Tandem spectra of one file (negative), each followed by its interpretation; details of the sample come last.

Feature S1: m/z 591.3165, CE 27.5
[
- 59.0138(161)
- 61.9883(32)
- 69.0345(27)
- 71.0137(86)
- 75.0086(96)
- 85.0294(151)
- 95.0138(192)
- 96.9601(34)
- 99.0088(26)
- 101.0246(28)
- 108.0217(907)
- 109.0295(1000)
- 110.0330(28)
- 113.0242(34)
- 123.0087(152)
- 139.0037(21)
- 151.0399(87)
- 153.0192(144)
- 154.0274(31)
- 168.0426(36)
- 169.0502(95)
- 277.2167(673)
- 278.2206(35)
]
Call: Fragments with one fitting formula: 109.0295 C6H5O2-, 95.0138 C5H3O2-, 85.0294 C4H5O2-, 75.0086 C2H3O3-, 71.0137 C3H3O2-, 59.0138 C2H3O2-.

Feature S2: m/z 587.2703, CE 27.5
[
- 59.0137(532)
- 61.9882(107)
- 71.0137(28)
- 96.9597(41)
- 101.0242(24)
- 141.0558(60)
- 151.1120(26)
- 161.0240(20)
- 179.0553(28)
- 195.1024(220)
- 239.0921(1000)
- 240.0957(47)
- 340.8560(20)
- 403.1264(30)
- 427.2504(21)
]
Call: Fragments with one fitting formula: 141.0558 C7H9O3-, 59.0137 C2H3O2-. Tentative formulas, best first: C33H39N4O4S-, score 0.11.

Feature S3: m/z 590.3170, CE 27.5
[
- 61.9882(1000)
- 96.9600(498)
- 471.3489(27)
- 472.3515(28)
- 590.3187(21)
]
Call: Tentative formulas, best first: C32H48NO7S-, score 0.24.

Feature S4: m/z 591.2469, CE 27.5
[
- 59.0138(37) C2H3O2-
- 71.0137(64) C3H3O2-
- 73.0294(23) C3H5O2-
- 78.9858(46) CH3O2S-
- 79.9573(83)
- 80.9651(512) HO3S-
- 85.0293(27) C4H5O2-
- 87.0089(29) C3H3O3-
- 94.9808(135) CH3O3S-
- 96.9599(18)
- 97.0292(13)
- 98.9559(23)
- 101.0243(197) C4H5O3-
- 106.9805(22) C2H3O3S-
- 122.9756(42) C2H3O4S-
- 125.0244(29) C6H5O3-
- 127.0399(14)
- 134.9755(30) C3H3O4S-
- 148.9913(57) C4H5O4S-
- 152.9860(57) C3H5O5S-
- 164.9859(95) C4H5O5S-
- 182.9966(20)
- 206.9969(26) C6H7O6S-
- 225.0072(171) C6H9O7S-
- 243.0169(18)
- 291.1953(17)
- 299.0430(30)
- 591.2469(1000) C27H43O12S- (precursor)
]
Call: Likely formula C27H44O12S ([M-H]-, ion C27H43O12S-). Estimated probability 0.77.

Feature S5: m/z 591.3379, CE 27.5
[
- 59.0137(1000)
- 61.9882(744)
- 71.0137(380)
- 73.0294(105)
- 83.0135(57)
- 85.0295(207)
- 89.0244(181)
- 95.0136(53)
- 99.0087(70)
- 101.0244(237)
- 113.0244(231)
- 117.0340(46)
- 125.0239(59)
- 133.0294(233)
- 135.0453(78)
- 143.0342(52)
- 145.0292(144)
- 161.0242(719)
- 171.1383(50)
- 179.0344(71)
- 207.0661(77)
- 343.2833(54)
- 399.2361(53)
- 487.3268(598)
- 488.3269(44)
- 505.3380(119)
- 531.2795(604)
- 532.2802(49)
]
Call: Mass differences fit C3H2O3 to 505.3380. Fragments with one fitting formula: 113.0244 C5H5O3-, 101.0244 C4H5O3-, 99.0087 C4H3O3-, 95.0136 C5H3O2-, 89.0244 C3H5O3-, 85.0295 C4H5O2-, 83.0135 C4H3O2-, 73.0294 C3H5O2-, 71.0137 C3H3O2-, 59.0137 C2H3O2-.

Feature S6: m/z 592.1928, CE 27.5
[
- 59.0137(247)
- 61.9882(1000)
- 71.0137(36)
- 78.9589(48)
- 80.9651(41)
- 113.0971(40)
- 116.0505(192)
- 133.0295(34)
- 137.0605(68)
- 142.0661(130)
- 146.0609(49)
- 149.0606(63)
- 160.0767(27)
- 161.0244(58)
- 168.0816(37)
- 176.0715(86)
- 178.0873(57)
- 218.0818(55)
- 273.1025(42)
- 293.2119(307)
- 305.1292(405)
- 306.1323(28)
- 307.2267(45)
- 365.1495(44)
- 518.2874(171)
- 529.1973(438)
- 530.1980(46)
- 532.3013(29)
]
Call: Fragments with one fitting formula: 142.0661 C10H8N-, 116.0505 C8H6N-, 59.0137 C2H3O2-.

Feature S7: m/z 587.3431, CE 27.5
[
- 59.0137(1000) C2H3O2-
- 61.9883(35)
- 71.0137(110) C3H3O2-
- 73.0294(45) C3H5O2-
- 85.0294(46) C4H5O2-
- 89.0245(40) C3H5O3-
- 96.9602(21)
- 101.0244(80) C4H5O3-
- 113.0244(52) C5H5O3-
- 119.0350(20)
- 161.0455(48) C6H9O5-
- 291.1961(57)
- 372.1451(30)
- 432.1671(25)
- 449.2902(30)
- 467.3005(203)
- 468.3046(28)
- 485.3119(145) C26H45O8-
- 552.2234(76)
]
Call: Ion formula probably C30H51O11-. Estimated probability 0.78.

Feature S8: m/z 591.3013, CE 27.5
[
- 59.0137(352) C2H3O2-
- 61.9883(158)
- 71.0137(441) C3H3O2-
- 73.0294(148) C3H5O2-
- 83.0138(38)
- 85.0294(138) C4H5O2-
- 87.0086(23)
- 89.0243(296) C3H5O3-
- 95.0137(25)
- 97.0295(30)
- 99.0087(131) C4H3O3-
- 101.0243(264) C4H5O3-
- 113.0245(125) C5H5O3-
- 119.0347(41) C4H7O4-
- 125.0245(43) C6H5O3-
- 131.0346(29)
- 149.0453(130) C5H9O5-
- 161.0456(66) C6H9O5-
- 191.0565(39)
- 233.0665(23)
- 293.0874(20)
- 381.1407(28)
- 399.2383(112)
- 531.2801(1000)
- 532.2824(106)
]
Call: The ion is C28H47O13-. Estimated probability 0.99.

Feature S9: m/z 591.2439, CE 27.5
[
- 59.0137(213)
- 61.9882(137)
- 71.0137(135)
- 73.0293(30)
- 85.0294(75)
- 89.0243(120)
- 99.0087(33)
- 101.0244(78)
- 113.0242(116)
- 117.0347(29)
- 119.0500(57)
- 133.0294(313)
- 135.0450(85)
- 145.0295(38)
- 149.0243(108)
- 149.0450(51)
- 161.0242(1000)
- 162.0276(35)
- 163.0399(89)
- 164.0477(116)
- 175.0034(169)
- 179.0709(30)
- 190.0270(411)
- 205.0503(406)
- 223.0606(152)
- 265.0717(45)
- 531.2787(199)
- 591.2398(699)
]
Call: Fragments with one fitting formula: 113.0242 C5H5O3-, 101.0244 C4H5O3-, 89.0243 C3H5O3-, 85.0294 C4H5O2-, 71.0137 C3H3O2-, 59.0137 C2H3O2-.

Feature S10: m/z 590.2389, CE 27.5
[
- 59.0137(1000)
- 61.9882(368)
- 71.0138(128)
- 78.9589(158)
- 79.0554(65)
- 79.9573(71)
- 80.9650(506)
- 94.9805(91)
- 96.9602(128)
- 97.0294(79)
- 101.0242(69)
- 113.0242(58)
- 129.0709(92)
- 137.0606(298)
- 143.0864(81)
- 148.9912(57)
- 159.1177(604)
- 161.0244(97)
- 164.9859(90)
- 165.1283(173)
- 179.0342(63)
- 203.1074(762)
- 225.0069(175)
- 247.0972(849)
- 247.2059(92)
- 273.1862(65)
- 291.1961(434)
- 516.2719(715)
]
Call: Fragments with one fitting formula: 129.0709 C10H9-, 113.0242 C5H5O3-, 101.0242 C4H5O3-, 97.0294 C5H5O2-, 79.0554 C6H7-, 71.0138 C3H3O2-, 59.0137 C2H3O2-.

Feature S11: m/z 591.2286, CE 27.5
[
- 59.0137(695) C2H3O2-
- 71.0138(392) C3H3O2-
- 85.0294(97) C4H5O2-
- 89.0243(410) C3H5O3-
- 95.0138(39)
- 99.0451(49) C5H7O2-
- 101.0243(241) C4H5O3-
- 111.0452(33)
- 113.0242(199) C5H5O3-
- 119.0348(130) C4H7O4-
- 143.0347(30)
- 161.0454(31)
- 161.1334(185) C12H17-
- 173.0453(37)
- 179.0561(101) C6H11O6-
- 187.1125(327) C13H15O-
- 205.1230(449) C13H17O2-
- 206.1264(28)
- 229.1227(57)
- 247.1331(30)
- 249.1127(869)
- 250.1161(46)
- 291.1230(39)
- 385.1861(53)
- 411.1654(268)
- 429.1758(1000)
- 430.1785(86)
- 591.2285(260) C26H39O15- (precursor)
]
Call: Likely formula C26H40O15 ([M-H]-, ion C26H39O15-). Estimated probability 0.99.

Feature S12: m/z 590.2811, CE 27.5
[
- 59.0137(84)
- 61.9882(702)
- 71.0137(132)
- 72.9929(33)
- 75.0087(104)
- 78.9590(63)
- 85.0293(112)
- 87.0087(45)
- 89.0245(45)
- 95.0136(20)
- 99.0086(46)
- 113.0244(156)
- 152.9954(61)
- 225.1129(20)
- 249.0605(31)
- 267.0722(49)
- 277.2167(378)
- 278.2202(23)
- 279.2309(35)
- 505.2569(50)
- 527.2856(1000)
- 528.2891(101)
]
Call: Ion formula probably C27H44NO13-.

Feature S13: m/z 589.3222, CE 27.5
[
- 55.0186(11) C3H3O-
- 59.0137(192) C2H3O2-
- 61.9882(50)
- 71.0138(163) C3H3O2-
- 72.9930(19) C2HO3-
- 73.0294(43) C3H5O2-
- 75.0087(11) C2H3O3-
- 78.9590(12)
- 83.0137(26) C4H3O2-
- 85.0294(59) C4H5O2-
- 87.0086(26) C3H3O3-
- 89.0244(54) C3H5O3-
- 96.9600(15)
- 99.0086(11) C4H3O3-
- 101.0243(66) C4H5O3-
- 111.0088(12) C5H3O3-
- 113.0244(36) C5H5O3-
- 119.0344(11) C4H7O4-
- 125.0241(17) C6H5O3-
- 152.9956(15)
- 289.1802(13)
- 293.2114(16)
- 295.2274(193)
- 439.2692(40)
- 457.2799(209)
- 458.2816(17)
- 469.3082(14)
- 589.3218(1000) C29H49O12- (precursor)
]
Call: The ion is C29H49O12-. Estimated probability 1.00.

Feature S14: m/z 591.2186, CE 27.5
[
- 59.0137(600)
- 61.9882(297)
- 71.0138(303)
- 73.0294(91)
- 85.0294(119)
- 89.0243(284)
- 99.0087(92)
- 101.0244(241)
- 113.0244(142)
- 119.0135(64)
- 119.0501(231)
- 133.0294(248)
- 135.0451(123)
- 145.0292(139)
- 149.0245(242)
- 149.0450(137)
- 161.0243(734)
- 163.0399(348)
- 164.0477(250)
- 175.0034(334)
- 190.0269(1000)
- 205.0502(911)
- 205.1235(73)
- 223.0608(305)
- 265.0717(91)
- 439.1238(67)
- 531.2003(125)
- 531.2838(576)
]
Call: Fragments with one fitting formula: 119.0501 C8H7O-, 113.0244 C5H5O3-, 101.0244 C4H5O3-, 99.0087 C4H3O3-, 89.0243 C3H5O3-, 85.0294 C4H5O2-, 73.0294 C3H5O2-, 71.0138 C3H3O2-, 59.0137 C2H3O2-.

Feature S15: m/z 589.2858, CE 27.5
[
- 59.0137(510) C2H3O2-
- 61.9882(124)
- 71.0137(438) C3H3O2-
- 73.0293(145) C3H5O2-
- 83.0137(48) C4H3O2-
- 85.0295(144) C4H5O2-
- 89.0244(490) C3H5O3-
- 96.9602(46)
- 99.0087(143) C4H3O3-
- 101.0242(321) C4H5O3-
- 113.0242(129) C5H5O3-
- 119.0347(61) C4H7O4-
- 125.0243(42) C6H5O3-
- 128.0352(48)
- 131.0348(100) C5H7O4-
- 135.0448(72) C8H7O2-
- 149.0453(216) C5H9O5-
- 161.0240(65) C9H5O3-
- 161.0454(58) C6H9O5-
- 163.0397(37)
- 175.0389(41)
- 179.0346(65) C9H7O4-
- 191.0555(70)
- 293.0870(41)
- 397.2216(70)
- 529.2648(1000)
- 530.2647(113)
- 589.2825(48) C28H45O13- (precursor)
]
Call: The ion is C28H45O13-. Estimated probability 0.99.

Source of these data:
Species named by the depositors: Osmanthus fragrans
Acquired on: Q Exactive
Project: Reference metabolome of Osmanthus fragrans, several tissues, redundant spectra removed
